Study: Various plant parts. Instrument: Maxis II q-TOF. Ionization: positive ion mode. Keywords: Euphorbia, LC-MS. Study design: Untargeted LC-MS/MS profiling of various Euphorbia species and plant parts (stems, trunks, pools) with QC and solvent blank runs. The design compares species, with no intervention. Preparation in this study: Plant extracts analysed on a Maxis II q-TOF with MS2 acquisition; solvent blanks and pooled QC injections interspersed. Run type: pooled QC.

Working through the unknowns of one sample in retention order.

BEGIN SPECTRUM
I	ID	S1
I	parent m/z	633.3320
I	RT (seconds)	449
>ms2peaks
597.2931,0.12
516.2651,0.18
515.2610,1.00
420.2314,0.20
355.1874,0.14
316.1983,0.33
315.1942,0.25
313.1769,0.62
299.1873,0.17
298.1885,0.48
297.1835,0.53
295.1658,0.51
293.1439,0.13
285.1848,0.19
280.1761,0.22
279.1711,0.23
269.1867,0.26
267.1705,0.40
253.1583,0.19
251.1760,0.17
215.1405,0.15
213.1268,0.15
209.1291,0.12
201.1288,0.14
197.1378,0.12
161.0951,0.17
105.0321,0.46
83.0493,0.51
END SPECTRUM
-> Ion formula probably C33H49N2O10+. This ion alone may not settle the call. Estimated probability 0.72.
Peaks: m/z 83.0493 C5H7O+; m/z 105.0321 C7H5O+; m/z 161.0951 C11H13O+; m/z 201.1288 C14H17O+; m/z 209.1291 C11H17N2O2+; m/z 213.1268 C15H17O+; m/z 253.1583 C18H21O+; m/z 267.1705 C14H23N2O3+; m/z 280.1761 C12H26NO6+; m/z 285.1848 C19H25O2+

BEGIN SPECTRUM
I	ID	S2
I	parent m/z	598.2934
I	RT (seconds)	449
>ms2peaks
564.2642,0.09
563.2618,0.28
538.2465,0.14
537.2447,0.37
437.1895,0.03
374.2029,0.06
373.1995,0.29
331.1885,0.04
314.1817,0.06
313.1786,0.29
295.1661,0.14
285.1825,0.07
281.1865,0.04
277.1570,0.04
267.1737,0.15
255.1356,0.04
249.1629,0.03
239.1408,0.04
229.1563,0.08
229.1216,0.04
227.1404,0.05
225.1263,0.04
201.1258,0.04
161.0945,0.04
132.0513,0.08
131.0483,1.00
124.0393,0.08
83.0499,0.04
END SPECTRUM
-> Ion C33H44NO9+, likely [M+NH4]+ of C33H40O9; structure open. This scan alone may not settle the call. Estimated probability 0.83.
Peaks: m/z 131.0483 C9H7O+; m/z 201.1258 C14H17O+; m/z 225.1263 C16H17O+; m/z 227.1404 C16H19O+; m/z 229.1216 C15H17O2+; m/z 229.1563 C16H21O+; m/z 239.1408 C17H19O+; m/z 255.1356 C17H19O2+; m/z 267.1737 C19H23O+; m/z 277.1570 C20H21O+; m/z 285.1825 C19H25O2+; m/z 295.1661 C20H23O2+; m/z 313.1786 C20H25O3+; m/z 331.1885 C20H27O4+; m/z 373.1995 C22H29O5+; m/z 537.2447 C31H37O8+ (C2H7NO lost); m/z 563.2618 C33H39O8+ (H2O + NH3 lost)

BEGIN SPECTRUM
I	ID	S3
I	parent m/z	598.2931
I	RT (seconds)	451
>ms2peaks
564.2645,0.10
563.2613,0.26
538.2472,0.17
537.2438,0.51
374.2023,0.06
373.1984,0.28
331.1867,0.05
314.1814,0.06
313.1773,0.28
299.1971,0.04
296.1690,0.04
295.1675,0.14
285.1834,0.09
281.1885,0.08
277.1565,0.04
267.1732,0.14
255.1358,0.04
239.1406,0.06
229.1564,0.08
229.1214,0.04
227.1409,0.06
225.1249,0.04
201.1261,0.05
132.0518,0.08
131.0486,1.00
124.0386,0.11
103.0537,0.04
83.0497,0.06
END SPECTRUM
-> Ion C33H44NO9+, likely [M+NH4]+ of C33H40O9; structure open. This scan alone may not settle the call. Estimated probability 0.85.
Peaks: m/z 83.0497 C5H7O+; m/z 103.0537 C8H7+; m/z 131.0486 C9H7O+; m/z 201.1261 C14H17O+; m/z 225.1249 C16H17O+; m/z 227.1409 C16H19O+; m/z 229.1214 C15H17O2+; m/z 229.1564 C16H21O+; m/z 239.1406 C17H19O+; m/z 255.1358 C17H19O2+; m/z 267.1732 C19H23O+; m/z 281.1885 C20H25O+; m/z 285.1834 C19H25O2+; m/z 295.1675 C20H23O2+; m/z 299.1971 C20H27O2+; m/z 313.1773 C20H25O3+; m/z 331.1867 C20H27O4+; m/z 373.1984 C22H29O5+; m/z 537.2438 C31H37O8+ (C2H7NO lost); m/z 563.2613 C33H39O8+ (H2O + NH3 lost)

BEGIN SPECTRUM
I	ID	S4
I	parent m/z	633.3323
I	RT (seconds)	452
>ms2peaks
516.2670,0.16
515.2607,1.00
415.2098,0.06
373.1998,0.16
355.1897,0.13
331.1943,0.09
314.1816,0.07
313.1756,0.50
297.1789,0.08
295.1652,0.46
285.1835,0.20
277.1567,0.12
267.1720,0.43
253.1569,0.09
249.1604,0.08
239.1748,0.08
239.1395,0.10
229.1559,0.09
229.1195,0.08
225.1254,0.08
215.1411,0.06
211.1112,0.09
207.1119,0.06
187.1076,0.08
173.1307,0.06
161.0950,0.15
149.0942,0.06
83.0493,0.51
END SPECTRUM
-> Ion formula probably C33H49N2O10+. This ion alone may not settle the call. Estimated probability 0.70.
Peaks: m/z 83.0493 C5H7O+; m/z 149.0942 C10H13O+; m/z 161.0950 C11H13O+; m/z 173.1307 C13H17+; m/z 187.1076 C8H15N2O3+; m/z 207.1119 C11H15N2O2+; m/z 211.1112 C15H15O+; m/z 239.1395 C12H19N2O3+; m/z 239.1748 C13H23N2O2+; m/z 297.1789 C15H25N2O4+

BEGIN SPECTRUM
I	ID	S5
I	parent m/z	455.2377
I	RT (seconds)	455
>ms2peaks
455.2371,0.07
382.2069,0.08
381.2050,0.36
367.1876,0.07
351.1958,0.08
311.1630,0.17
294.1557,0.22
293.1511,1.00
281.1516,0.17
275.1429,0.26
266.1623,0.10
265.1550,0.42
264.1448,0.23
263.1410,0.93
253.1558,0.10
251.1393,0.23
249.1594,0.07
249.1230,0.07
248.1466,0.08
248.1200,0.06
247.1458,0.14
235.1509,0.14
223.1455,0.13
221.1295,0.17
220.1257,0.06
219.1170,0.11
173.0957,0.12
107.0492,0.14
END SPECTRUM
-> Tentative formulas, best first: C20H40O9P+ 0.12. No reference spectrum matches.

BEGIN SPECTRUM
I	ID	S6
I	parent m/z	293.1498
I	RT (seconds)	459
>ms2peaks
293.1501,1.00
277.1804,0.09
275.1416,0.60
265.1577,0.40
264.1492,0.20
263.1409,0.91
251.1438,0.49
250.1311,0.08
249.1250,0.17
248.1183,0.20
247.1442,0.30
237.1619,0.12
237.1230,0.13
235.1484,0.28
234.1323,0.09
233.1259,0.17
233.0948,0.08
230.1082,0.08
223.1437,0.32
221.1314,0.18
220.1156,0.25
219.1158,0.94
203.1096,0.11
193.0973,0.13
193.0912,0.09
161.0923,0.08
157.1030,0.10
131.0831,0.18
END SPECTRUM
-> Ion formula probably C20H21O2+. This scan alone may not settle the call. Estimated probability 0.79.
Peaks: m/z 219.1158 C17H15+ (C3H6O2 lost); m/z 221.1314 C17H17+ (C3H4O2 lost); m/z 233.0948 C17H13O+ (C3H8O lost); m/z 235.1484 C18H19+ (C2H2O2 lost); m/z 237.1619 C18H21+ (C2O2 lost); m/z 249.1250 C18H17O+ (C2H4O lost); m/z 251.1438 C18H19O+ (C2H2O lost); m/z 263.1409 C19H19O+ (CH2O lost); m/z 265.1577 C19H21O+ (CO lost); m/z 275.1416 C20H19O+ (H2O lost); m/z 293.1501 precursor

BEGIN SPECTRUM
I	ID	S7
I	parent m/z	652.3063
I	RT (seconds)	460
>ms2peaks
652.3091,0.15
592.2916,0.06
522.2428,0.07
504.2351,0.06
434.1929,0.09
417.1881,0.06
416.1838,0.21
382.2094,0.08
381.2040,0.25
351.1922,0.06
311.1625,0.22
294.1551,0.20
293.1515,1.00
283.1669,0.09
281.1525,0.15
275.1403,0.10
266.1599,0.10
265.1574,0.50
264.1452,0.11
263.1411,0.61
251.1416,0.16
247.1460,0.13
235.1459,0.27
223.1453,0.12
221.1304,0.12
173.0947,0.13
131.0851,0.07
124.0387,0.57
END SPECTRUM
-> Tentatively C=C(C)C1C=CC(OC(=O)c2cccnc2)C23COC(C)(C(=O)C4(OC(C)=O)CC(C)C(OC(=O)CCC)C4C2OC(=O)CCC)C13 or a related isomer (C36H45NO10, [M+H]+). Class: Carboxylic acids and derivatives. Estimated probability 0.51.
Peaks: m/z 124.0387 C6H6NO2+; m/z 131.0851 C10H11+; m/z 173.0947 C12H13O+; m/z 221.1304 C17H17+; m/z 223.1453 C17H19+; m/z 235.1459 C18H19+; m/z 247.1460 C19H19+; m/z 251.1416 C18H19O+; m/z 263.1411 C19H19O+; m/z 265.1574 C19H21O+; m/z 275.1403 C20H19O+; m/z 281.1525 C19H21O2+; m/z 283.1669 C19H23O2+; m/z 293.1515 C20H21O2+; m/z 311.1625 C20H23O3+; m/z 351.1922 C23H27O3+; m/z 381.2040 C24H29O4+; m/z 416.1838 C26H26NO4+; m/z 434.1929 C26H28NO5+; m/z 504.2351 C30H34NO6+; m/z 522.2428 C30H36NO7+; m/z 592.2916 C34H42NO8+ (C2H4O2 lost); m/z 652.3091 precursor
Chance of each structure for C36H45NO10 [M+H]+: C=C(C)C1C=CC(OC(=O)c2cccnc2)C23COC(C)(C(=O)C4(OC(C)=O)CC(C)C(OC(=O)CCC)C4C2OC(=O)CCC)C13: 14%; none of these: 86%

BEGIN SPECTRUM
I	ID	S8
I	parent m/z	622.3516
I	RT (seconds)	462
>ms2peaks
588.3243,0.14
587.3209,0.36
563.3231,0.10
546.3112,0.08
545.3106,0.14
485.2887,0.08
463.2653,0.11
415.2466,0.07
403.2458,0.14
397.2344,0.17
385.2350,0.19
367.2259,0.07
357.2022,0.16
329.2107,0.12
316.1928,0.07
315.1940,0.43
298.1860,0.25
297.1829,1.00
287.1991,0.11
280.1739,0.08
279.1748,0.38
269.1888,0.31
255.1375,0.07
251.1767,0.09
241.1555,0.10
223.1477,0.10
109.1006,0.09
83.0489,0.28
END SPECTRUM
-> Ion C33H52NO10+, likely [M+NH4]+ of C33H48O10; structure open. This scan alone may not settle the call. Estimated probability 0.88.
Peaks: m/z 83.0489 C5H7O+; m/z 109.1006 C8H13+; m/z 223.1477 C17H19+; m/z 241.1555 C17H21O+; m/z 251.1767 C19H23+; m/z 255.1375 C17H19O2+; m/z 269.1888 C19H25O+; m/z 279.1748 C20H23O+; m/z 280.1739 C12H26NO6+; m/z 287.1991 C19H27O2+; m/z 297.1829 C20H25O2+; m/z 315.1940 C20H27O3+; m/z 316.1928 C19H26NO3+; m/z 329.2107 C21H29O3+; m/z 357.2022 C22H29O4+; m/z 367.2259 C24H31O3+; m/z 385.2350 C24H33O4+; m/z 397.2344 C25H33O4+; m/z 403.2458 C24H35O5+; m/z 415.2466 C25H35O5+; m/z 463.2653 C26H39O7+; m/z 485.2887 C29H41O6+; m/z 545.3106 C31H45O8+ (C2H7NO2 lost); m/z 546.3112 C30H44NO8+ (C3H8O2 lost); m/z 563.3231 C31H47O9+ (C2H5NO lost); m/z 587.3209 C33H47O9+ (H2O + NH3 lost)

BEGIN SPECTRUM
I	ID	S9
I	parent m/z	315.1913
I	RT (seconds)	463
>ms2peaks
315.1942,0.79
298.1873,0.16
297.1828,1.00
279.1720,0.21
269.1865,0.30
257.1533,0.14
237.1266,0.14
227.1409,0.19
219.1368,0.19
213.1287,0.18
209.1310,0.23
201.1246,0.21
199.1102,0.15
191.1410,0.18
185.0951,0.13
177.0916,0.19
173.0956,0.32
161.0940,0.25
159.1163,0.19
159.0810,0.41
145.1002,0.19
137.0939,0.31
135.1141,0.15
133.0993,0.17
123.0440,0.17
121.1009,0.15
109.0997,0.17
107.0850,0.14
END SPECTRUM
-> Ion formula probably C20H27O3+. This scan alone may not settle the call. Estimated probability 0.67.
Peaks: m/z 107.0850 C8H11+; m/z 109.0997 C8H13+; m/z 121.1009 C9H13+; m/z 123.0440 C7H7O2+; m/z 133.0993 C10H13+; m/z 145.1002 C11H13+; m/z 159.0810 C11H11O+; m/z 159.1163 C12H15+; m/z 161.0940 C11H13O+; m/z 173.0956 C12H13O+; m/z 177.0916 C11H13O2+; m/z 185.0951 C13H13O+; m/z 191.1410 C13H19O+; m/z 199.1102 C14H15O+; m/z 201.1246 C14H17O+; m/z 209.1310 C16H17+; m/z 213.1287 C15H17O+; m/z 219.1368 C14H19O2+ (C6H8O lost); m/z 227.1409 C16H19O+ (C4H8O2 lost); m/z 237.1266 C17H17O+ (C3H10O2 lost); m/z 257.1533 C17H21O2+ (C3H6O lost); m/z 269.1865 C19H25O+ (CH2O2 lost); m/z 279.1720 C20H23O+ (2 H2O lost); m/z 297.1828 C20H25O2+ (H2O lost); m/z 315.1942 precursor

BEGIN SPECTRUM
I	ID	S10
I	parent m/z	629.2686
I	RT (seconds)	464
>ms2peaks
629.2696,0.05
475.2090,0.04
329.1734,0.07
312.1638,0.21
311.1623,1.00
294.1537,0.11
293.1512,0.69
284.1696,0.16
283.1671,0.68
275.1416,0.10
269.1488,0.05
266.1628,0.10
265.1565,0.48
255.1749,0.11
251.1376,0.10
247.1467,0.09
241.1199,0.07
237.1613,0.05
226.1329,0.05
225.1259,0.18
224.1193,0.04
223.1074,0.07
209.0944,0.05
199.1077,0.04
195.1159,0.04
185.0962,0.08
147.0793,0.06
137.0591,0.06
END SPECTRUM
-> Tentatively Resiniferatoxin, C=C(C)C12CC(C)C34OC(Cc5ccccc5)(OC1C3C=C(COC(=O)Cc1ccc(O)c(OC)c1)CC1(O)C(=O)C(C)=CC14)O2 or a related isomer (C37H40O9, [M+H]+). Class: Prenol lipids. Estimated probability 0.69.
Peaks: m/z 137.0591 C8H9O2+; m/z 147.0793 C10H11O+; m/z 185.0962 C13H13O+; m/z 209.0944 C15H13O+; m/z 225.1259 C16H17O+; m/z 237.1613 C18H21+; m/z 241.1199 C16H17O2+; m/z 247.1467 C19H19+; m/z 255.1749 C18H23O+; m/z 265.1565 C19H21O+; m/z 275.1416 C20H19O+; m/z 283.1671 C19H23O2+; m/z 293.1512 C20H21O2+; m/z 311.1623 C20H23O3+; m/z 329.1734 C20H25O4+; m/z 629.2696 precursor
Chance of each structure: Resiniferatoxin, C=C(C)C12CC(C)C34OC(Cc5ccccc5)(OC1C3C=C(COC(=O)Cc1ccc(O)c(OC)c1)CC1(O)C(=O)C(C)=CC14)O2 as [M+H]+: 16%; C=C(C)C1(O)CC(C)C2(O)C(C=C(COC(=O)Cc3ccc(O)c(OC)c3)CC3(O)C(=O)C(C)=CC32)C1OC(=O)Cc1ccccc1 as [M+H-H2O]+: 10%; Proresiniferatoxin, C=C(C)C1(O)CC(C)C2(O)C(C=C(COC(=O)Cc3cc(O)cc(OC)c3)CC3(O)C(=O)C(C)=CC32)C1OC(=O)Cc1ccccc1 as [M+H-H2O]+: 4%; C=C(C)C1C(OC(=O)Cc2ccccc2)=CC(C)C2(O)C1C=C(COC(=O)Cc1ccc(O)c(OC)c1)CC1(O)C(=O)C(C)=CC12 as [M+H]+: 3%; none of these: 67%

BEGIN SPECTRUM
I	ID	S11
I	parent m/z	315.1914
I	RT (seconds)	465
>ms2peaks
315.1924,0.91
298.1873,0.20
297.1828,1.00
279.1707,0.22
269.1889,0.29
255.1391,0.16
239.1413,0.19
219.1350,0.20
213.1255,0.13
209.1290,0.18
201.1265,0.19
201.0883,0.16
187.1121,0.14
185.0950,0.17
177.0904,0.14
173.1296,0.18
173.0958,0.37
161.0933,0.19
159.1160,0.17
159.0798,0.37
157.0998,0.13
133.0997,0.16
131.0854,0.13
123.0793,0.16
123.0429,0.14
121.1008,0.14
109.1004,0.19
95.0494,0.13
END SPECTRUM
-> Ion formula probably C20H27O3+. This scan alone may not settle the call. Estimated probability 0.73.
Peaks: m/z 95.0494 C6H7O+; m/z 109.1004 C8H13+; m/z 121.1008 C9H13+; m/z 123.0429 C7H7O2+; m/z 123.0793 C8H11O+; m/z 131.0854 C10H11+; m/z 133.0997 C10H13+; m/z 157.0998 C12H13+; m/z 159.0798 C11H11O+; m/z 159.1160 C12H15+; m/z 173.0958 C12H13O+; m/z 177.0904 C11H13O2+; m/z 185.0950 C13H13O+; m/z 187.1121 C13H15O+; m/z 201.0883 C13H13O2+; m/z 201.1265 C14H17O+; m/z 213.1255 C15H17O+; m/z 219.1350 C14H19O2+ (C6H8O lost); m/z 239.1413 C17H19O+ (C3H8O2 lost); m/z 255.1391 C17H19O2+ (C3H8O lost); m/z 269.1889 C19H25O+ (CH2O2 lost); m/z 279.1707 C20H23O+ (2 H2O lost); m/z 297.1828 C20H25O2+ (H2O lost); m/z 315.1924 precursor

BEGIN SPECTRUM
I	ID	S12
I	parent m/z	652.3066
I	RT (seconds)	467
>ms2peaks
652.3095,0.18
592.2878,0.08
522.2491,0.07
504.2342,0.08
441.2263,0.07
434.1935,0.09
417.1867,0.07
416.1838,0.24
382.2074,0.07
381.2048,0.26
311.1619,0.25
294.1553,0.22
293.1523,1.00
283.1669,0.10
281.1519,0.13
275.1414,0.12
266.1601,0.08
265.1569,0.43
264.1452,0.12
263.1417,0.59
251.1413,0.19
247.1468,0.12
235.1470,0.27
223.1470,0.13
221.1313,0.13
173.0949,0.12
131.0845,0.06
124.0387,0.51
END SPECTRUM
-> Tentatively C=C(C)C1C=CC(OC(=O)c2cccnc2)C23COC(C)(C(=O)C4(OC(C)=O)CC(C)C(OC(=O)CCC)C4C2OC(=O)CCC)C13 or a related isomer (C36H45NO10, [M+H]+). Class: Carboxylic acids and derivatives. Estimated probability 0.51.
Peaks: m/z 124.0387 C6H6NO2+; m/z 131.0845 C10H11+; m/z 173.0949 C12H13O+; m/z 221.1313 C17H17+; m/z 223.1470 C17H19+; m/z 235.1470 C18H19+; m/z 247.1468 C19H19+; m/z 251.1413 C18H19O+; m/z 263.1417 C19H19O+; m/z 265.1569 C19H21O+; m/z 275.1414 C20H19O+; m/z 281.1519 C19H21O2+; m/z 283.1669 C19H23O2+; m/z 293.1523 C20H21O2+; m/z 311.1619 C20H23O3+; m/z 381.2048 C24H29O4+; m/z 416.1838 C26H26NO4+; m/z 434.1935 C26H28NO5+; m/z 441.2263 C26H33O6+; m/z 504.2342 C30H34NO6+; m/z 522.2491 C30H36NO7+; m/z 592.2878 C34H42NO8+ (C2H4O2 lost); m/z 652.3095 precursor
Chance of each structure for C36H45NO10 [M+H]+: C=C(C)C1C=CC(OC(=O)c2cccnc2)C23COC(C)(C(=O)C4(OC(C)=O)CC(C)C(OC(=O)CCC)C4C2OC(=O)CCC)C13: 14%; none of these: 86%

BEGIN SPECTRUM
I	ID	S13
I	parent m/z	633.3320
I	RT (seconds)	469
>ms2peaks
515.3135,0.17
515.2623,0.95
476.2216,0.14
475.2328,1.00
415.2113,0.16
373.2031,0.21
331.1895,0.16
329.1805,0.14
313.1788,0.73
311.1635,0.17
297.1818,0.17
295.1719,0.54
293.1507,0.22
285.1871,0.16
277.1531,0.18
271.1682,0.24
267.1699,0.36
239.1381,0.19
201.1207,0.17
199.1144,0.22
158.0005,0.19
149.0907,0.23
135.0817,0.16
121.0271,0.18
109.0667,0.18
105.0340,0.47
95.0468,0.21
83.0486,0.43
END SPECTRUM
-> Ion formula probably C33H49N2O10+. This ion alone may not settle the call. Estimated probability 0.54.
Peaks: m/z 83.0486 C5H7O+; m/z 105.0340 C7H5O+; m/z 121.0271 C7H5O2+; m/z 135.0817 C9H11O+; m/z 149.0907 C5H13N2O3+; m/z 201.1207 C9H17N2O3+; m/z 239.1381 C12H19N2O3+; m/z 267.1699 C14H23N2O3+; m/z 271.1682 C18H23O2+; m/z 277.1531 C15H21N2O3+; m/z 285.1871 C19H25O2+; m/z 311.1635 C20H23O3+; m/z 329.1805 C13H29O9+; m/z 476.2216 C25H34NO8+; m/z 515.3135 C29H43N2O6+

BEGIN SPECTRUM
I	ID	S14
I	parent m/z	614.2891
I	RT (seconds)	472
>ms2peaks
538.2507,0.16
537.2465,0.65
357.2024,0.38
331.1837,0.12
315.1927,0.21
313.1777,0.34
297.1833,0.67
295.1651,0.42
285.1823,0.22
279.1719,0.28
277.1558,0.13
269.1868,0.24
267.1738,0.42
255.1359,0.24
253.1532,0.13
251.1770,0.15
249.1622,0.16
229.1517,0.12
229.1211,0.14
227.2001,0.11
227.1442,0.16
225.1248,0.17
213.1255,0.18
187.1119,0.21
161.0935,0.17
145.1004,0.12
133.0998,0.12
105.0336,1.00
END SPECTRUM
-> Ion C33H44NO10+, likely [M+NH4]+ of C33H40O10; structure open. This scan alone may not settle the call. Estimated probability 0.84.
Peaks: m/z 105.0336 C7H5O+; m/z 133.0998 C10H13+; m/z 145.1004 C11H13+; m/z 187.1119 C13H15O+; m/z 213.1255 C15H17O+; m/z 225.1248 C16H17O+; m/z 227.1442 C16H19O+; m/z 227.2001 C14H27O2+; m/z 229.1211 C15H17O2+; m/z 249.1622 C19H21+; m/z 251.1770 C19H23+; m/z 255.1359 C17H19O2+; m/z 267.1738 C19H23O+; m/z 269.1868 C19H25O+; m/z 277.1558 C20H21O+; m/z 279.1719 C20H23O+; m/z 285.1823 C19H25O2+; m/z 295.1651 C20H23O2+; m/z 297.1833 C20H25O2+; m/z 313.1777 C20H25O3+; m/z 315.1927 C20H27O3+; m/z 357.2024 C22H29O4+; m/z 537.2465 C31H37O8+ (C2H7NO2 lost)

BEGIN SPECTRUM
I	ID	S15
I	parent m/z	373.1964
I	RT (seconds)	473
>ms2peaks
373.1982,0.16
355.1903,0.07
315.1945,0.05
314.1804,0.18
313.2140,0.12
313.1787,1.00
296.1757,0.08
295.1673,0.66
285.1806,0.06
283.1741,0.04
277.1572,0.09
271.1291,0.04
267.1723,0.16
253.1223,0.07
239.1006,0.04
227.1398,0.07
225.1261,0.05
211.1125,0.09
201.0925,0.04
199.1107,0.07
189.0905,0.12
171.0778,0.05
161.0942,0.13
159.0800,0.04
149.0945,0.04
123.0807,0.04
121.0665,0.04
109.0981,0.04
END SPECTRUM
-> Ion C22H29O5+, likely [M+H]+ of C22H28O5; structure open. Estimated probability 0.71.
Peaks: m/z 123.0807 C8H11O+; m/z 159.0800 C11H11O+; m/z 161.0942 C11H13O+; m/z 189.0905 C12H13O2+; m/z 199.1107 C14H15O+; m/z 201.0925 C13H13O2+; m/z 211.1125 C15H15O+; m/z 225.1261 C16H17O+; m/z 253.1223 C17H17O2+; m/z 267.1723 C19H23O+; m/z 277.1572 C20H21O+ (C2H8O4 lost); m/z 295.1673 C20H23O2+ (C2H6O3 lost); m/z 313.1787 C20H25O3+ (C2H4O2 lost); m/z 315.1945 C20H27O3+ (C2H2O2 lost); m/z 355.1903 C22H27O4+ (H2O lost); m/z 373.1982 precursor

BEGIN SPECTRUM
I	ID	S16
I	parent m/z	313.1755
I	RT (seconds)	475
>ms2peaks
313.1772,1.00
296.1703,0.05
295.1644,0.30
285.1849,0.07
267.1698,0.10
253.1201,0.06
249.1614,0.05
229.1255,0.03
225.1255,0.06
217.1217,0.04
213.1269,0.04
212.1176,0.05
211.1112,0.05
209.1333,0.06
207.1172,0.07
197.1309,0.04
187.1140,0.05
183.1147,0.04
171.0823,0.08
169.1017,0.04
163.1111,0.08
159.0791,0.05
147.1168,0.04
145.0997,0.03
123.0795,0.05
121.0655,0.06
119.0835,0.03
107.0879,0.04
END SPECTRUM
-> Precursor loses H2O to 295.1644, CH2O2 to 267.1698, CH2O2 + H2O to 249.1614. Tentative formulas, best first: C18H26NaO3+ 0.09. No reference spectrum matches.

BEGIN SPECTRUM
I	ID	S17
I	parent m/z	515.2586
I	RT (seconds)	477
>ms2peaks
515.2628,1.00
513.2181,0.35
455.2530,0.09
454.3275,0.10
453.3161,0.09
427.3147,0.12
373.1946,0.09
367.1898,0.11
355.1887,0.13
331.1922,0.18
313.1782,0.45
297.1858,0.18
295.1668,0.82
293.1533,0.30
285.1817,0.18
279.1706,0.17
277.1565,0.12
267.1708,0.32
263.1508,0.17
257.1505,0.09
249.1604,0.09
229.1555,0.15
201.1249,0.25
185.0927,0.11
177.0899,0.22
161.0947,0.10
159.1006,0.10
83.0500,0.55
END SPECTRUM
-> Ion formula probably C29H39O8+. This scan alone may not settle the call. Estimated probability 0.76.
Peaks: m/z 83.0500 C5H7O+; m/z 159.1006 C8H15O3+; m/z 161.0947 C11H13O+; m/z 177.0899 C11H13O2+; m/z 201.1249 C14H17O+; m/z 249.1604 C19H21+; m/z 257.1505 C17H21O2+; m/z 263.1508 C12H23O6+; m/z 267.1708 C19H23O+; m/z 277.1565 C20H21O+; m/z 279.1706 C20H23O+; m/z 285.1817 C19H25O2+; m/z 293.1533 C20H21O2+; m/z 295.1668 C20H23O2+; m/z 297.1858 C20H25O2+; m/z 313.1782 C20H25O3+; m/z 331.1922 C20H27O4+; m/z 355.1887 C22H27O4+; m/z 367.1898 C23H27O4+; m/z 515.2628 precursor

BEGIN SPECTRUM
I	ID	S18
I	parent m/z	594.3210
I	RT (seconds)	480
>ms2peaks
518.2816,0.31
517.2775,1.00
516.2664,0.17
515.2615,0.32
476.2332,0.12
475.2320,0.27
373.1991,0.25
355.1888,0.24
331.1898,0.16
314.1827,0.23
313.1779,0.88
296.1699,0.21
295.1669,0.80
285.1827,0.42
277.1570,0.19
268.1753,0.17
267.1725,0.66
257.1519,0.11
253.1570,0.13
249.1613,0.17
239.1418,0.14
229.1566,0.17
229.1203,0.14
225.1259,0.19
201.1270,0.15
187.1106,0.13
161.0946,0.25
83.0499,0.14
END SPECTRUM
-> Tentatively CCC(C)C(=O)OC1C(C)C(=O)C23CC(C)C(OC(C)=O)C2(C=C(C)C(OC(C)=O)C(OC(C)=O)C2C1C2(C)C)O3 or a related isomer (C31H44O10, [M+NH4]+). Class: Prenol lipids. Estimated probability 0.51.
Peaks: m/z 83.0499 C5H7O+; m/z 161.0946 C11H13O+; m/z 187.1106 C13H15O+; m/z 201.1270 C14H17O+; m/z 225.1259 C16H17O+; m/z 229.1203 C15H17O2+; m/z 229.1566 C16H21O+; m/z 239.1418 C17H19O+; m/z 249.1613 C19H21+; m/z 253.1570 C18H21O+; m/z 257.1519 C17H21O2+; m/z 267.1725 C19H23O+; m/z 277.1570 C20H21O+; m/z 285.1827 C19H25O2+; m/z 295.1669 C20H23O2+; m/z 313.1779 C20H25O3+; m/z 331.1898 C20H27O4+; m/z 355.1888 C22H27O4+; m/z 373.1991 C22H29O5+; m/z 475.2320 C26H35O8+; m/z 515.2615 C29H39O8+ (C2H9NO2 lost); m/z 517.2775 C29H41O8+ (C2H7NO2 lost)

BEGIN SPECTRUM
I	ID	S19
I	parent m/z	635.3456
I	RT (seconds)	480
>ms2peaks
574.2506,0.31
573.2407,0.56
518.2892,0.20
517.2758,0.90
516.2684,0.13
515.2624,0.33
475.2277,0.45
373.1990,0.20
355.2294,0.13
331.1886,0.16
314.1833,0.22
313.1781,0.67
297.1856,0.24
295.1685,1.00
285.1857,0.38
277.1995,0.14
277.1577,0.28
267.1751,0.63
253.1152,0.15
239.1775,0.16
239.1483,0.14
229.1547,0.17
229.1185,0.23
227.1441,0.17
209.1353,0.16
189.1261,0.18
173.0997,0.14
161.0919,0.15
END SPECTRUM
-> Ion formula probably C34H51O11+. Estimated probability 0.60.
Peaks: m/z 189.1261 C13H17O+; m/z 227.1441 C16H19O+; m/z 239.1483 C10H23O6+; m/z 239.1775 C18H23+; m/z 267.1751 C19H23O+; m/z 277.1577 C20H21O+; m/z 277.1995 C14H29O5+; m/z 285.1857 C19H25O2+; m/z 295.1685 C20H23O2+; m/z 297.1856 C20H25O2+; m/z 313.1781 C20H25O3+; m/z 331.1886 C20H27O4+; m/z 373.1990 C22H29O5+; m/z 475.2277 C26H35O8+; m/z 515.2624 C29H39O8+; m/z 517.2758 C29H41O8+
